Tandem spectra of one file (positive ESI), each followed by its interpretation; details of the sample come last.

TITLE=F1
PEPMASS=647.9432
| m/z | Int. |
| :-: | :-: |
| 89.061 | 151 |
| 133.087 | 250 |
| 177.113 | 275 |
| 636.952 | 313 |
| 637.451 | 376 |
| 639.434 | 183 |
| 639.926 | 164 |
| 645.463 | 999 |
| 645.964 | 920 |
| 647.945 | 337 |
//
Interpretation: No confident formula. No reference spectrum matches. Retention time: 7.9 min.

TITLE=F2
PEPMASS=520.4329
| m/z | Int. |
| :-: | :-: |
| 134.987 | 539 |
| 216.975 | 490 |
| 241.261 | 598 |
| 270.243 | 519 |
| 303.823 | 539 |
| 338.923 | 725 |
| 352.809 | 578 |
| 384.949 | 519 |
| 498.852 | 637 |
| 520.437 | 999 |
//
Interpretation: Best ion formula, uncertain: C30H59NNaO4+. This ion alone may not settle the call. Some main peaks are unassigned, so the spectrum may be mixed. Retention time: 9.5 min.

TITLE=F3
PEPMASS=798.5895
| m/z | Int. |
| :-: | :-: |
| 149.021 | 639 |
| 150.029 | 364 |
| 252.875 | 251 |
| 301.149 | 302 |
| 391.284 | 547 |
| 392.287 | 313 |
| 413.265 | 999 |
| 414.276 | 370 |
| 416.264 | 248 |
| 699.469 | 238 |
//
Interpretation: Best ion formula, uncertain: C48H80NO8+. This ion alone may not settle the call. Retention time: 8.7 min.

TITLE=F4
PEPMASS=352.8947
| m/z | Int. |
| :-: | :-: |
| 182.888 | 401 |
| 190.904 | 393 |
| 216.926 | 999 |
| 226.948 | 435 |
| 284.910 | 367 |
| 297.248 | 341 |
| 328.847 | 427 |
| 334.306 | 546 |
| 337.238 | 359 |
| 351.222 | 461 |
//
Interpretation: Likely inorganic or metal-containing ion. A better scan would help confirm this. (p = 0.59). Retention time: 9.7 min.

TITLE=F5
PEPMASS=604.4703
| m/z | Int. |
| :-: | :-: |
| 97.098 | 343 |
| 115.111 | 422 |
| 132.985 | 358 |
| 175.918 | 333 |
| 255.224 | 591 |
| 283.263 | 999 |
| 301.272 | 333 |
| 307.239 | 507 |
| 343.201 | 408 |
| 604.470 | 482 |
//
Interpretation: Tentative formulas, best first: C33H67NO6P+, score 0.17. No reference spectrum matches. Retention time: 9.3 min.

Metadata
Species: Homo sapiens
Instrument: maXis
This injection: time: week 9; method: C18 positive ESI, maXis Q-TOF; treatment: personal products resumed; material: skin swab, Armpit; clinical group: healthy
Dataset: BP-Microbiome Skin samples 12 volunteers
